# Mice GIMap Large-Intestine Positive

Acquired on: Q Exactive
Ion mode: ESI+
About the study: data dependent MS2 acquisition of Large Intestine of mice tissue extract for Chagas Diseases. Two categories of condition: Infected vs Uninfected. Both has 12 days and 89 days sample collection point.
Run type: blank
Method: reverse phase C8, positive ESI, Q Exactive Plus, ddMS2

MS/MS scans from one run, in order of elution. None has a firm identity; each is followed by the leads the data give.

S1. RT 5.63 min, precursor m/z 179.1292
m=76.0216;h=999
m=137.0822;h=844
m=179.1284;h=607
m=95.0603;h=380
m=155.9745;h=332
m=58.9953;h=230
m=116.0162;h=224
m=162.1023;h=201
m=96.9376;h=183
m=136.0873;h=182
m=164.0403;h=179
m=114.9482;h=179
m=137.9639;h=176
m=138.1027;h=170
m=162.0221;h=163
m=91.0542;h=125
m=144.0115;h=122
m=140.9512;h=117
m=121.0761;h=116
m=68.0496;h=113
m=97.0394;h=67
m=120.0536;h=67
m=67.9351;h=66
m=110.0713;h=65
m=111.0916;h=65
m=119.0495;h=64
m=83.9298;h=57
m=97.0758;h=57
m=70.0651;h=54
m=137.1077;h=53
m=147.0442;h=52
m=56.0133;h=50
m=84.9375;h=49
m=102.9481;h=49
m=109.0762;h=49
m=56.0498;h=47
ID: Composition C9H15N4+; not identified further. A better scan would help confirm this.

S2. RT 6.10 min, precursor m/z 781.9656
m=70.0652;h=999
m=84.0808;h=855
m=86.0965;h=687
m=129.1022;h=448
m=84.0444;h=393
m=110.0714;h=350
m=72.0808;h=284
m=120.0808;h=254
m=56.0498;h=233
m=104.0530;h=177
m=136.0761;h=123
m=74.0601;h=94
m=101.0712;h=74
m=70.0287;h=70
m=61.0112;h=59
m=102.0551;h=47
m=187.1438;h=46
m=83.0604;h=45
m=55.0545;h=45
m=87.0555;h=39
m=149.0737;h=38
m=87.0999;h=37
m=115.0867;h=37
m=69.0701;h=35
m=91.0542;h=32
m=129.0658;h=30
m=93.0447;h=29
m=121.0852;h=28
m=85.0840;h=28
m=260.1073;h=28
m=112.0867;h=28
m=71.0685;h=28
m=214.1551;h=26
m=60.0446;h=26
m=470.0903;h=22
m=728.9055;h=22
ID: Low-mass fragments fit 136.0761 C8H10NO+, 129.1022 C6H13N2O+, 120.0808 C8H10N+, 110.0714 C5H8N3+, 101.0712 C4H9N2O+, 86.0965 C5H12N+, 84.0808 C5H10N+, 84.0444 C4H6NO+, 74.0601 C3H8NO+, 72.0808 C4H10N+, 70.0652 C4H8N+, 70.0287 C3H4NO+, 56.0498 C3H6N+. Commonly read as 120.0808 (phenylalanine immonium), 110.0714 (histidine immonium), 86.0965 (leucine or isoleucine immonium), though other structures fit. No formula scored well. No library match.

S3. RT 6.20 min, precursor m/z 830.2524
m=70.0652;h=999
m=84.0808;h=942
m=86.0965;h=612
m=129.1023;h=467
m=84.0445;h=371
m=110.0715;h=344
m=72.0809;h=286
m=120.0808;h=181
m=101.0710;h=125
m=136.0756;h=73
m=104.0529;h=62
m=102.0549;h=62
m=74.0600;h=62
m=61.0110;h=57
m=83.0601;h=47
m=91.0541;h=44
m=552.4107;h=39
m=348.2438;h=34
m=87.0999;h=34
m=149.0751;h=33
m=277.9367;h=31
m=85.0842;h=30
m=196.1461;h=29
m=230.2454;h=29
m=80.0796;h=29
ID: Low-mass fragments fit 136.0756 C8H10NO+, 129.1023 C6H13N2O+, 120.0808 C8H10N+, 110.0715 C5H8N3+, 102.0549 C4H8NO2+, 101.0710 C4H9N2O+, 86.0965 C5H12N+, 84.0808 C5H10N+, 84.0445 C4H6NO+, 74.0600 C3H8NO+, 72.0809 C4H10N+, 70.0652 C4H8N+. Commonly read as 120.0808 (phenylalanine immonium), 110.0715 (histidine immonium), 86.0965 (leucine or isoleucine immonium), though other structures fit. No formula scored well. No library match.

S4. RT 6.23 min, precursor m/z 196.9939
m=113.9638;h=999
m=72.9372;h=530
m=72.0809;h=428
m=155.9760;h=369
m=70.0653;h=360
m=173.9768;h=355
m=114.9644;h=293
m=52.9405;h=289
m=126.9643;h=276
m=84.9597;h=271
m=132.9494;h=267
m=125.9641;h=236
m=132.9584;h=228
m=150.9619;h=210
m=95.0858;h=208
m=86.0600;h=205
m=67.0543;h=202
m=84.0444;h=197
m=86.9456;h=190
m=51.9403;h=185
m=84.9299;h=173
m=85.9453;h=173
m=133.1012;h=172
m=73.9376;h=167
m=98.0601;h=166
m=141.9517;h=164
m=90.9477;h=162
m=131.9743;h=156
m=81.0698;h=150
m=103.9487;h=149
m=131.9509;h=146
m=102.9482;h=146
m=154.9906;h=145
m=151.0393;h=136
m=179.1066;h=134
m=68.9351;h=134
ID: Reads as inorganic or metal-containing ion.

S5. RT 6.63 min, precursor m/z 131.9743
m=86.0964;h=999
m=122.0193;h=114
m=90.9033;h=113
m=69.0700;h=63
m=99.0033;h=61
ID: No formula scored well. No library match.

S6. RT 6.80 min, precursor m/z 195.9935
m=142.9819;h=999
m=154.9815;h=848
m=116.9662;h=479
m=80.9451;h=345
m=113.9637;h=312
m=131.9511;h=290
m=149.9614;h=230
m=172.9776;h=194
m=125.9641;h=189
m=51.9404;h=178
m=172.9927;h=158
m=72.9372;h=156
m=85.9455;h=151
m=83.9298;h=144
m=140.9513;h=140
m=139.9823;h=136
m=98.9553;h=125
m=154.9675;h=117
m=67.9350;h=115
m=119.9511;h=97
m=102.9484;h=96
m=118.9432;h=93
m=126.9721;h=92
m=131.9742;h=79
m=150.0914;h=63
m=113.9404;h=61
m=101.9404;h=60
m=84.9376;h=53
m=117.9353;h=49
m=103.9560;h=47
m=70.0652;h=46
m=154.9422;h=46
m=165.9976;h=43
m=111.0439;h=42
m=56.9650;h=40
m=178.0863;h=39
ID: Reads as inorganic or metal-containing ion.
